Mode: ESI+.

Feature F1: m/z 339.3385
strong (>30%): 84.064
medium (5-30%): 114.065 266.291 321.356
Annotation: Ion formula probably C21H43N2O+. A better scan would help confirm this. Much of the strong signal is not assigned to this ion. RT = 6.9 min

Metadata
Organism: Homo sapiens
Instrument: LTQ Orbitrap Velos
Study design: Lipidomics of human HEK293T cells to see how SARS-CoV-2 changes host lipids. Cells were either infected with SARS-CoV-2 or mock-infected, or transfected with individual viral proteins or an empty vector control.
Sample metadata: time: 48 h; material: cells; treatment: empty vector control (PLVX); strain: HEK293T
Project: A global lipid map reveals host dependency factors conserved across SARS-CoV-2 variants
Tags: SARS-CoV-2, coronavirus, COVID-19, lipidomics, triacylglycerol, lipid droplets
